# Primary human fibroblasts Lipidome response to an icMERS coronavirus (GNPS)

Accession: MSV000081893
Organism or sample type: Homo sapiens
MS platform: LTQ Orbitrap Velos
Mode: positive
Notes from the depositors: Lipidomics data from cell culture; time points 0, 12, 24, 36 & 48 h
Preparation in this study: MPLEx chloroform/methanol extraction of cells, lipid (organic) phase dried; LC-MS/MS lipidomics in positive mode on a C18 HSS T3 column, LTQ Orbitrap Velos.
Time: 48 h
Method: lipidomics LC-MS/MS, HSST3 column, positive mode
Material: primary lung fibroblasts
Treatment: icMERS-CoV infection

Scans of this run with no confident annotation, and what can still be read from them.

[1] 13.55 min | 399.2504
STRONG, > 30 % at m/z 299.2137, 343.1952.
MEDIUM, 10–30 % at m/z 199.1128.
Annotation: Likely Tri(butoxyethyl)phosphate, CCCCOCCOP(=O)(OCCOCCCC)OCCOCCCC (C18H39O7P, [M+H]+). A better scan would help confirm this. (p = 0.80).
Structure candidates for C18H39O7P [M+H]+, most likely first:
- Tri(butoxyethyl)phosphate, CCCCOCCOP(=O)(OCCOCCCC)OCCOCCCC: 0.80
- not listed: 0.20
Peak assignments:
- 199.1128 = C14H15O+

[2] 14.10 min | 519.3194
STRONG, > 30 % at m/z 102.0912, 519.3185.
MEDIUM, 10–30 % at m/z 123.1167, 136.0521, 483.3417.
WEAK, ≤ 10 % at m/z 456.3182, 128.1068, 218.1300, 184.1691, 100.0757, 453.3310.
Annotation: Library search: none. Formula candidates: C25H48N2O7P+ (score 0.15, explains 92%). Neutral losses: HCl to 483.3417. Low-mass fragments fit 123.1167 C9H15+.

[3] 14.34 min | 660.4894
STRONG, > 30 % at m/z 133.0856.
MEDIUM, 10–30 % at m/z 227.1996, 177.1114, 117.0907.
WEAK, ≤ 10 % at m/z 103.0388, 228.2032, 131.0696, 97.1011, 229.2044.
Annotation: [M+NH4]+ of C32H66O12; a weak lead is CCCCCCCCCCOCCOCCOCCOCCOCCOCCOCCOCCOCCOCCOCCO or something close to it. Likely class: Organooxygen compounds. (p = 0.52).
Structure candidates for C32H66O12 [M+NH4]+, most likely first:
- CCCCCCCCCCOCCOCCOCCOCCOCCOCCOCCOCCOCCOCCOCCO: 0.38
- CC(C)CCCCCCCOCCOCCOCCOCCOCCOCCOCCOCCOCCOCCOCCO: 0.03
- not listed: 0.59
Peak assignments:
- 227.1996 = C14H27O2+
- 177.1114 = C8H17O4+
- 133.0856 = C6H13O3+
- 131.0696 = C6H11O3+
- 117.0907 = C6H13O2+
- 103.0388 = C4H7O3+

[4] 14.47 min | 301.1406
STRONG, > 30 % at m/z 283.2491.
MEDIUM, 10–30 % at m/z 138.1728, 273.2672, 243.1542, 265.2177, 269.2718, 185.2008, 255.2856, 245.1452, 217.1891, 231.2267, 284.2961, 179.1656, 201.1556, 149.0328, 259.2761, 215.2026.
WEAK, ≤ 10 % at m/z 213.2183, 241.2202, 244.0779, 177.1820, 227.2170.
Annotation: Ion formula C16H22NaO4+; adduct and structure open. This ion alone may not settle the call.

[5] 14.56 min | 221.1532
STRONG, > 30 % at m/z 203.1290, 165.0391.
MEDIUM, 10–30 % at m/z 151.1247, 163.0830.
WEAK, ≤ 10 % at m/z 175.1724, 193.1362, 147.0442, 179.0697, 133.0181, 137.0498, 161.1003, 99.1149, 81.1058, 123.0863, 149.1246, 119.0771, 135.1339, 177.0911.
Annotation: Tentative composition C14H21O2+. A better scan would help confirm this. Some main peaks are unassigned, so the spectrum may be mixed.

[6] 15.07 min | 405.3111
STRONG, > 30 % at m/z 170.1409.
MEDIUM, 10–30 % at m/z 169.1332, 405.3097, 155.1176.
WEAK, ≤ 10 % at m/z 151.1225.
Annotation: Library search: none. Formula candidates: C24H41N2O3+ (score 0.69, explains 100%). The first would be C24H40N2O3 as [M+H]+. Assuming C24H41N2O3+: fragment formulas: 169.1332 C9H17N2O+, 155.1176 C8H15N2O+, 151.1225 C9H15N2+.

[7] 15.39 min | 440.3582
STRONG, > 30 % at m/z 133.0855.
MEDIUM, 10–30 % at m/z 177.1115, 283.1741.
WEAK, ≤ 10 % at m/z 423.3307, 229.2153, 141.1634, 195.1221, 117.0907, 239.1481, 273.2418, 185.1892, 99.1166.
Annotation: [M+NH4]+ of C22H46O7; a weak lead is CCCCCCCCCCOCCOCCOCCOCCOCCOCCO or something close to it. Likely class: Organooxygen compounds. (p = 0.52).
Structure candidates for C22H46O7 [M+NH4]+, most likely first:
- CCCCCCCCCCOCCOCCOCCOCCOCCOCCO: 0.30
- CC(C)CCCCCCCOCCOCCOCCOCCOCCOCCO: 0.05
- not listed: 0.65
Peak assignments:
- 423.3307 = C22H47O7+ (NH3 lost)
- 283.1741 = C12H27O7+
- 239.1481 = C10H23O6+
- 229.2153 = C14H29O2+
- 195.1221 = C8H19O5+
- 177.1115 = C8H17O4+
- 141.1634 = C10H21+
- 133.0855 = C6H13O3+
- 117.0907 = C6H13O2+

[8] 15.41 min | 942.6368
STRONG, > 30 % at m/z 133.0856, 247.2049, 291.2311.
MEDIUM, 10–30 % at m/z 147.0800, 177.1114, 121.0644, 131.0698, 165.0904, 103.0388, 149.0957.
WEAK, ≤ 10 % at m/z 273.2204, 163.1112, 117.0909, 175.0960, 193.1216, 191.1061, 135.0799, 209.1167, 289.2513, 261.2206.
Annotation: [M+NH4]+ of C47H88O17; a weak lead is CCCCCCCCCc1ccc(OCCOCCOCCOCCOCCOCCOCCOCCOCCOCCOCCOCCOCCOCCOCCOCCO)cc1 or something close to it. (p = 0.51).
Structure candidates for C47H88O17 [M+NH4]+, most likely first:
- CCCCCCCCCc1ccc(OCCOCCOCCOCCOCCOCCOCCOCCOCCOCCOCCOCCOCCOCCOCCOCCO)cc1: 0.19
- CCCCCC(C)(CC)c1ccc(OCCOCCOCCOCCOCCOCCOCCOCCOCCOCCOCCOCCOCCOCCOCCOCCO)cc1: 0.05
- CCCCCCC(C)(C)c1ccc(OCCOCCOCCOCCOCCOCCOCCOCCOCCOCCOCCOCCOCCOCCOCCOCCO)cc1: 0.04
- CCCC(C)(CC(C)C)c1ccc(OCCOCCOCCOCCOCCOCCOCCOCCOCCOCCOCCOCCOCCOCCOCCOCCO)cc1: 0.03
- not listed: 0.69
Peak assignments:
- 291.2311 = C19H31O2+
- 273.2204 = C19H29O+
- 247.2049 = C17H27O+
- 209.1167 = C12H17O3+
- 193.1216 = C12H17O2+
- 191.1061 = C12H15O2+
- 177.1114 = C8H17O4+
- 175.0960 = C8H15O4+
- 165.0904 = C10H13O2+
- 163.1112 = C11H15O+
- 149.0957 = C10H13O+
- 147.0800 = C10H11O+
- 135.0799 = C9H11O+
- 133.0856 = C6H13O3+
- 131.0698 = C6H11O3+
- 121.0644 = C8H9O+
- 117.0909 = C6H13O2+
- 103.0388 = C4H7O3+

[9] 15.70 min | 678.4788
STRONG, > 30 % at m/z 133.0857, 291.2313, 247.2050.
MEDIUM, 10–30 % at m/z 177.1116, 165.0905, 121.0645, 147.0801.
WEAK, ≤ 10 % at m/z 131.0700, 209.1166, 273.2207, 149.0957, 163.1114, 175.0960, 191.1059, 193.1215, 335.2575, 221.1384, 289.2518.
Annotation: [M+NH4]+ of C35H64O11; a weak lead is CCCCCCCCCc1ccc(OCCOCCOCCOCCOCCOCCOCCOCCOCCOCCO)cc1 or something close to it. (p = 0.53).
Structure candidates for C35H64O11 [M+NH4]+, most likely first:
- CCCCCCCCCc1ccc(OCCOCCOCCOCCOCCOCCOCCOCCOCCOCCO)cc1: 0.22
- CC(C)CC(C)CC(C)c1ccc(OCCOCCOCCOCCOCCOCCOCCOCCOCCOCCO)cc1: 0.06
- CCC(C)CCC(CC)c1ccc(OCCOCCOCCOCCOCCOCCOCCOCCOCCOCCO)cc1: 0.06
- CCCCCCC(C)(C)c1ccc(OCCOCCOCCOCCOCCOCCOCCOCCOCCOCCO)cc1: 0.04
- CC(C)CCCCCCc1ccc(OCCOCCOCCOCCOCCOCCOCCOCCOCCOCCO)cc1: 0.03
- not listed: 0.59
Peak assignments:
- 291.2313 = C19H31O2+
- 273.2207 = C19H29O+
- 247.2050 = C17H27O+
- 209.1166 = C12H17O3+
- 193.1215 = C12H17O2+
- 191.1059 = C12H15O2+
- 177.1116 = C8H17O4+
- 175.0960 = C8H15O4+
- 165.0905 = C10H13O2+
- 163.1114 = C11H15O+
- 149.0957 = C10H13O+
- 147.0801 = C10H11O+
- 133.0857 = C6H13O3+
- 131.0700 = C6H11O3+
- 121.0645 = C8H9O+

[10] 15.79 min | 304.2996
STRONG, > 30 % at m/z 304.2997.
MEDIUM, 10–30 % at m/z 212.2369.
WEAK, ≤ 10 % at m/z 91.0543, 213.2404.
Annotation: [M]+ of C21H38N; a weak lead is Benzododecinium, CCCCCCCCCCCC[N+](C)(C)Cc1ccccc1 or something close to it. (p = 0.64).
Structure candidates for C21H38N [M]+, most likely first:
- Benzododecinium, CCCCCCCCCCCC[N+](C)(C)Cc1ccccc1: 0.64
- not listed: 0.36
Peak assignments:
- 304.2997 = C21H38N+ precursor
- 212.2369 = C14H30N+ (C7H8 lost)
- 91.0543 = C7H7+

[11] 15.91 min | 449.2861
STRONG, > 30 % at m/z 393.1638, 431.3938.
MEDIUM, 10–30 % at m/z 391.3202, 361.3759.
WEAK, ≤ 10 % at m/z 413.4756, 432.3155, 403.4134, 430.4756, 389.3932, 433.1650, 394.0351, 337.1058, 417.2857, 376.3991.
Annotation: Tentative composition C24H42NaO6+. This ion alone may not settle the call.

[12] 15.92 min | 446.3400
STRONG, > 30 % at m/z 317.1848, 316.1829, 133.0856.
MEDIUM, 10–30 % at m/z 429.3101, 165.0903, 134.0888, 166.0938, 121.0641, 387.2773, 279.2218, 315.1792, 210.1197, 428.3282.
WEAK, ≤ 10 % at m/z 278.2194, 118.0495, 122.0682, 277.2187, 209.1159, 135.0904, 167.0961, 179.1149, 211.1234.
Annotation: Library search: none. No confident formula. Neutral losses: H2O to 428.3282. Low-mass fragments fit 118.0495 C4H8NO3+.

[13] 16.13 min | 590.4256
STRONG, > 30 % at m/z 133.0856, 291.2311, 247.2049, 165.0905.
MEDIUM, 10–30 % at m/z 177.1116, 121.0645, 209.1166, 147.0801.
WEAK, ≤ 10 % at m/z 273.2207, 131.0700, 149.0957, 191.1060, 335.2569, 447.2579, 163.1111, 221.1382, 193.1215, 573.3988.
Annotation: [M+NH4]+ of C31H56O9; a weak lead is CCCCCCCCCc1ccc(OCCOCCOCCOCCOCCOCCOCCOCCO)cc1 or something close to it. (p = 0.52).
Structure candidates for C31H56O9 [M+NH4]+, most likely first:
- CCCCCCCCCc1ccc(OCCOCCOCCOCCOCCOCCOCCOCCO)cc1: 0.32
- CCCCCCC(C)(C)c1ccc(OCCOCCOCCOCCOCCOCCOCCOCCO)cc1: 0.06
- CCC(C)CCC(CC)c1ccc(OCCOCCOCCOCCOCCOCCOCCOCCO)cc1: 0.04
- CCCCC(CCCC)c1ccc(OCCOCCOCCOCCOCCOCCOCCOCCO)cc1: 0.04
- CCCCCC(C)(CC)c1ccc(OCCOCCOCCOCCOCCOCCOCCOCCO)cc1: 0.03
- not listed: 0.51
Peak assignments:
- 447.2579 = C22H39O9+
- 291.2311 = C19H31O2+
- 273.2207 = C19H29O+
- 247.2049 = C17H27O+
- 209.1166 = C12H17O3+
- 191.1060 = C12H15O2+
- 165.0905 = C10H13O2+
- 149.0957 = C10H13O+
- 147.0801 = C10H11O+
- 131.0700 = C6H11O3+
- 121.0645 = C8H9O+

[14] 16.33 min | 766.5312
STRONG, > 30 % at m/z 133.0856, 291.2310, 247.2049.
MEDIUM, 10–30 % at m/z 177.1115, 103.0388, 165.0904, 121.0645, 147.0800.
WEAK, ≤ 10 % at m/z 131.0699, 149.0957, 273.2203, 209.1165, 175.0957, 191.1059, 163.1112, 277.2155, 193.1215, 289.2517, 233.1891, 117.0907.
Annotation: [M+NH4]+ of C39H72O13; a weak lead is CCCCCCCCCc1ccc(OCCOCCOCCOCCOCCOCCOCCOCCOCCOCCOCCOCCO)cc1 or something close to it. (p = 0.53).
Structure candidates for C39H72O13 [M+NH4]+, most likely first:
- CCCCCCCCCc1ccc(OCCOCCOCCOCCOCCOCCOCCOCCOCCOCCOCCOCCO)cc1: 0.20
- CCC(C)CCC(CC)c1ccc(OCCOCCOCCOCCOCCOCCOCCOCCOCCOCCOCCOCCO)cc1: 0.04
- CCCCCCC(C)(C)c1ccc(OCCOCCOCCOCCOCCOCCOCCOCCOCCOCCOCCOCCO)cc1: 0.03
- not listed: 0.73
Peak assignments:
- 291.2310 = C19H31O2+
- 289.2517 = C20H33O+
- 277.2155 = C18H29O2+
- 273.2203 = C19H29O+
- 247.2049 = C17H27O+
- 209.1165 = C12H17O3+
- 193.1215 = C12H17O2+
- 191.1059 = C12H15O2+
- 177.1115 = C8H17O4+
- 175.0957 = C8H15O4+
- 165.0904 = C10H13O2+
- 163.1112 = C11H15O+
- 149.0957 = C10H13O+
- 147.0800 = C10H11O+
- 133.0856 = C6H13O3+
- 131.0699 = C6H11O3+
- 121.0645 = C8H9O+
- 103.0388 = C4H7O3+

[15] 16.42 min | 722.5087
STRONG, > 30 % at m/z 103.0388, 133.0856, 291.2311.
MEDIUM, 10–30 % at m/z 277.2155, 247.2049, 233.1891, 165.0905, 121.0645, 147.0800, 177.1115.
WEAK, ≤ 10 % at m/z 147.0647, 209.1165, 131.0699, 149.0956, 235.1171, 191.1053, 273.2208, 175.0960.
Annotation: [M+NH4]+ of C37H68O12; a weak lead is CCCCCCCCCc1ccc(OCCOCCOCCOCCOCCOCCOCCOCCOCCOCCOCCO)cc1 or something close to it. (p = 0.52).
Structure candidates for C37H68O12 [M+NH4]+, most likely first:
- CCCCCCCCCc1ccc(OCCOCCOCCOCCOCCOCCOCCOCCOCCOCCOCCO)cc1: 0.21
- CCCCCCC(C)(C)c1ccc(OCCOCCOCCOCCOCCOCCOCCOCCOCCOCCOCCO)cc1: 0.05
- CCC(C)CCC(CC)c1ccc(OCCOCCOCCOCCOCCOCCOCCOCCOCCOCCOCCO)cc1: 0.05
- CCCCCC(C)(CC)c1ccc(OCCOCCOCCOCCOCCOCCOCCOCCOCCOCCOCCO)cc1: 0.04
- not listed: 0.65
Peak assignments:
- 291.2311 = C19H31O2+
- 277.2155 = C18H29O2+
- 247.2049 = C17H27O+
- 235.1171 = C10H19O6+
- 233.1891 = C16H25O+
- 209.1165 = C12H17O3+
- 191.1053 = C12H15O2+
- 177.1115 = C8H17O4+
- 165.0905 = C10H13O2+
- 149.0956 = C10H13O+
- 147.0800 = C10H11O+
- 147.0647 = C6H11O4+
- 133.0856 = C6H13O3+
- 131.0699 = C6H11O3+
- 121.0645 = C8H9O+
- 103.0388 = C4H7O3+

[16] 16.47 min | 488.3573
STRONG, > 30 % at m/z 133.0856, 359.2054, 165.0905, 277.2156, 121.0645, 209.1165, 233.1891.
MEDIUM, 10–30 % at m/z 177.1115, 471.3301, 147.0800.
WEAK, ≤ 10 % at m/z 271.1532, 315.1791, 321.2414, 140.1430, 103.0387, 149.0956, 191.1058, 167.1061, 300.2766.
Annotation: [M+NH4]+ of C26H46O7; a weak lead is CC(C)(C)CC(C)(C)c1ccc(OCCOCCOCCOCCOCCOCCO)cc1 or something close to it. (p = 0.53).
Structure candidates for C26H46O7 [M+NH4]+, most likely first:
- CC(C)(C)CC(C)(C)c1ccc(OCCOCCOCCOCCOCCOCCO)cc1: 0.42
- not listed: 0.58
Peak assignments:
- 471.3301 = C26H47O7+ (NH3 lost)
- 359.2054 = C18H31O7+
- 315.1791 = C16H27O6+
- 271.1532 = C14H23O5+
- 233.1891 = C16H25O+
- 209.1165 = C12H17O3+
- 191.1058 = C12H15O2+
- 165.0905 = C10H13O2+
- 149.0956 = C10H13O+
- 147.0800 = C10H11O+
- 121.0645 = C8H9O+
- 103.0387 = C4H7O3+

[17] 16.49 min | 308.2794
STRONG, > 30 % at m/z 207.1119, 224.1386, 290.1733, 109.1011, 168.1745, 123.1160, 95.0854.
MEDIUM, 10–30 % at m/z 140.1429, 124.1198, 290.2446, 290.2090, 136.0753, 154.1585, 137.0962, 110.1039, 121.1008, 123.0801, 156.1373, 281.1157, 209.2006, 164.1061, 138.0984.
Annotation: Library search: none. No confident formula. Low-mass fragments fit 95.0854 C7H11+.

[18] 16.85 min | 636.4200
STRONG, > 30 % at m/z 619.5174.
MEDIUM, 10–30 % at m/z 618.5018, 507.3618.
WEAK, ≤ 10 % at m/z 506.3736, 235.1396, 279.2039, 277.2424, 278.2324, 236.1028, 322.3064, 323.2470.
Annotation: Tentative composition C32H60NO11+. What was isolated is the M+2 isotope of that ion.

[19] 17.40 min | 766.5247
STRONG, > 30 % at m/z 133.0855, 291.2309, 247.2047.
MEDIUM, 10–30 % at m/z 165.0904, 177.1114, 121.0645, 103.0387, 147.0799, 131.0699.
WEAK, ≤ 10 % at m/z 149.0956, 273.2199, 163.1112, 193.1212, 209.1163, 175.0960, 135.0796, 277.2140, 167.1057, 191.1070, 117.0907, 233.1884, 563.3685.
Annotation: [M+NH4]+ of C39H72O13; a weak lead is CCCCCCCCCc1ccc(OCCOCCOCCOCCOCCOCCOCCOCCOCCOCCOCCOCCO)cc1 or something close to it. (p = 0.53).
Structure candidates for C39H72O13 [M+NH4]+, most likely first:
- CCCCCCCCCc1ccc(OCCOCCOCCOCCOCCOCCOCCOCCOCCOCCOCCOCCO)cc1: 0.20
- CCC(C)CCC(CC)c1ccc(OCCOCCOCCOCCOCCOCCOCCOCCOCCOCCOCCOCCO)cc1: 0.04
- CCCCCCC(C)(C)c1ccc(OCCOCCOCCOCCOCCOCCOCCOCCOCCOCCOCCOCCO)cc1: 0.03
- not listed: 0.73
Peak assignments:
- 291.2309 = C19H31O2+
- 277.2140 = C18H29O2+
- 273.2199 = C19H29O+
- 247.2047 = C17H27O+
- 209.1163 = C12H17O3+
- 193.1212 = C12H17O2+
- 177.1114 = C8H17O4+
- 175.0960 = C8H15O4+
- 165.0904 = C10H13O2+
- 163.1112 = C11H15O+
- 149.0956 = C10H13O+
- 147.0799 = C10H11O+
- 135.0796 = C9H11O+
- 133.0855 = C6H13O3+
- 131.0699 = C6H11O3+
- 121.0645 = C8H9O+
- 103.0387 = C4H7O3+

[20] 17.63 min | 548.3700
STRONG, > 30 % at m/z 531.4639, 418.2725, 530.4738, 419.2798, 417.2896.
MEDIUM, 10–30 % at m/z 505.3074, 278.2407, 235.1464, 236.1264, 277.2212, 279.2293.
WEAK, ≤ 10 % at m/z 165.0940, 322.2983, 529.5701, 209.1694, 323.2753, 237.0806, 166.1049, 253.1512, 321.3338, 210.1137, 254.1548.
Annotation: Tentative composition C28H52NO9+. What was isolated is the M+2 isotope of that ion. (p = 0.80)

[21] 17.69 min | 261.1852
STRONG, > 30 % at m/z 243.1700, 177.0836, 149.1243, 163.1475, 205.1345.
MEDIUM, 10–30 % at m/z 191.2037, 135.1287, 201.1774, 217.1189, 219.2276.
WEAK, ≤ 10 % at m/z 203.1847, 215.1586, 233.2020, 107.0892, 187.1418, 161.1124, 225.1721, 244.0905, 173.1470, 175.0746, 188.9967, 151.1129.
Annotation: Ion formula C17H25O2+; adduct and structure open. A better scan would help confirm this. Some main peaks are unassigned, so the spectrum may be mixed.

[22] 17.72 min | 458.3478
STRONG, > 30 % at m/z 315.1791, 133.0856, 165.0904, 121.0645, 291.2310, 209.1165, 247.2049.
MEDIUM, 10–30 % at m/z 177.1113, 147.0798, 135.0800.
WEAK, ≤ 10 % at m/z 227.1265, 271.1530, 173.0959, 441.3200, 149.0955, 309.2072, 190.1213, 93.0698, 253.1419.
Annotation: [M+NH4]+ of C25H44O6; a weak lead is CCCCCCC(C)(C)c1ccc(OCCOCCOCCOCCOCCO)cc1 or something close to it. (p = 0.52).
Structure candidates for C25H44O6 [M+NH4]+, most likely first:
- CCCCCCC(C)(C)c1ccc(OCCOCCOCCOCCOCCO)cc1: 0.26
- CCCCCCCCCc1ccc(OCCOCCOCCOCCOCCO)cc1: 0.11
- CCCCCC(C)(CC)c1ccc(OCCOCCOCCOCCOCCO)cc1: 0.04
- CCC(C)CCC(CC)c1ccc(OCCOCCOCCOCCOCCO)cc1: 0.04
- not listed: 0.55
Peak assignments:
- 441.3200 = C25H45O6+ (NH3 lost)
- 315.1791 = C16H27O6+
- 271.1530 = C14H23O5+
- 247.2049 = C17H27O+
- 227.1265 = C12H19O4+
- 209.1165 = C12H17O3+
- 190.1213 = C12H16NO+
- 173.0959 = C12H13O+
- 165.0904 = C10H13O2+
- 149.0955 = C10H13O+
- 147.0798 = C10H11O+
- 135.0800 = C9H11O+
- 121.0645 = C8H9O+
